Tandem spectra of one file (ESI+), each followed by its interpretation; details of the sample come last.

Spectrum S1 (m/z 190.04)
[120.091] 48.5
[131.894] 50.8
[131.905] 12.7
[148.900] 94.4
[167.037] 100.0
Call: Likely inorganic or metal-containing ion. A better scan would help confirm this. Estimated probability 0.78. Eluted at 844 s.

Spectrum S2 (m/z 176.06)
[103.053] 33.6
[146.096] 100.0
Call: Likely inorganic or metal-containing ion. A better scan would help confirm this. Estimated probability 0.78. Eluted at 846 s.

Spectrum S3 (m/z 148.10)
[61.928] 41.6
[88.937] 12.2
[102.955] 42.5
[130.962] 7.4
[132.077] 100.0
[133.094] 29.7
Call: Likely inorganic or metal-containing ion. A better scan would help confirm this. Estimated probability 0.78. Eluted at 851 s.

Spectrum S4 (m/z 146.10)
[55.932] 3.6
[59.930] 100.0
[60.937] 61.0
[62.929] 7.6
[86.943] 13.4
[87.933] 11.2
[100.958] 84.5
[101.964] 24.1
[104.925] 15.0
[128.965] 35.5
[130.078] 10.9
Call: Likely inorganic or metal-containing ion. Estimated probability 0.80. Eluted at 852 s.

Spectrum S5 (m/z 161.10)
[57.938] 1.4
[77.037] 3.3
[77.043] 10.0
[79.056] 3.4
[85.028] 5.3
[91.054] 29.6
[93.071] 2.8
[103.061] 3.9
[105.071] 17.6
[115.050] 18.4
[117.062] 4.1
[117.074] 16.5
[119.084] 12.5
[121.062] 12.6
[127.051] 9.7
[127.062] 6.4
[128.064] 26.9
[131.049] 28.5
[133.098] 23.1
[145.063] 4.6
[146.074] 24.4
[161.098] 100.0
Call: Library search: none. No confident formula. Eluted at 852 s.

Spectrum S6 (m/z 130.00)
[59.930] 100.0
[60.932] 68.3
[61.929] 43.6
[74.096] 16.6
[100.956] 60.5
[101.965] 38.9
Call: Likely inorganic or metal-containing ion. Estimated probability 0.80. Eluted at 852 s.

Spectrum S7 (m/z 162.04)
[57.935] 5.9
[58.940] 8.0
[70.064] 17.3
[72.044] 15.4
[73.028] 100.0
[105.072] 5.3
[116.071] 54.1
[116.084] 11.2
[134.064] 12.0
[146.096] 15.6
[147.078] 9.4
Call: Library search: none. No confident formula. Eluted at 853 s.

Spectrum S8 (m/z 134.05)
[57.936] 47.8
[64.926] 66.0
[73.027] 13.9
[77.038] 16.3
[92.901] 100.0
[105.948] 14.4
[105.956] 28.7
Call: Likely inorganic or metal-containing ion. Estimated probability 0.80. Eluted at 854 s.

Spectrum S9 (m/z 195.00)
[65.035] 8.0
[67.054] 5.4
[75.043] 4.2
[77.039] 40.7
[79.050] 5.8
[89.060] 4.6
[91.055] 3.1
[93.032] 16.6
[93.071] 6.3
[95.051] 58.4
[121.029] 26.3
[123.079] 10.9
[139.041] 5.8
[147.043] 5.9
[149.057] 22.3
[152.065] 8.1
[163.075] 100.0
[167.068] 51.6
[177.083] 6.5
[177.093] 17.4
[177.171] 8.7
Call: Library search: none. No confident formula. Eluted at 855 s.

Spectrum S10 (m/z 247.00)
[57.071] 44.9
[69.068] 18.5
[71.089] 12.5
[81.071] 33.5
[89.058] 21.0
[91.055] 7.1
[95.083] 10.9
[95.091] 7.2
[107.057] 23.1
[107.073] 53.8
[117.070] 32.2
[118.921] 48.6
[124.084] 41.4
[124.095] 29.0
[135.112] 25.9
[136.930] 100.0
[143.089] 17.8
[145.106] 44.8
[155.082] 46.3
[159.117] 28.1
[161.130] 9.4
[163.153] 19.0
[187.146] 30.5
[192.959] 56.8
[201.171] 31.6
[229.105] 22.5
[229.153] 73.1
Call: Likely inorganic or metal-containing ion. A better scan would help confirm this. Estimated probability 0.78. Eluted at 858 s.

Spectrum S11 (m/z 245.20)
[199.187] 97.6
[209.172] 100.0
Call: Likely inorganic or metal-containing ion. A better scan would help confirm this. Estimated probability 0.78. Eluted at 860 s.

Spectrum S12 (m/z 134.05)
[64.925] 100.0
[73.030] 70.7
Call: Likely inorganic or metal-containing ion. A better scan would help confirm this. Estimated probability 0.78. Eluted at 861 s.

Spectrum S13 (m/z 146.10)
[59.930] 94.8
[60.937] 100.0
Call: Likely inorganic or metal-containing ion. A better scan would help confirm this. Estimated probability 0.78. Eluted at 861 s.

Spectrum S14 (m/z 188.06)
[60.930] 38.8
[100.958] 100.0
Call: Likely inorganic or metal-containing ion. A better scan would help confirm this. Estimated probability 0.78. Eluted at 863 s.

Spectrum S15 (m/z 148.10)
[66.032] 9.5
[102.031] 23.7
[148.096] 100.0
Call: Likely inorganic or metal-containing ion. A better scan would help confirm this. Estimated probability 0.77. Eluted at 863 s.

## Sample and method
Organism or sample type: Mus musculus
Instrument: ABI Sciex 5600 TripleTOF
Study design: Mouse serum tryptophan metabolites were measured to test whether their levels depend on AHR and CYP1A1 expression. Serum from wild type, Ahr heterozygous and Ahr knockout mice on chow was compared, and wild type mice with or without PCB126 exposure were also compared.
Genotype: wild type
Material: serum
Treatment: untreated control
Sample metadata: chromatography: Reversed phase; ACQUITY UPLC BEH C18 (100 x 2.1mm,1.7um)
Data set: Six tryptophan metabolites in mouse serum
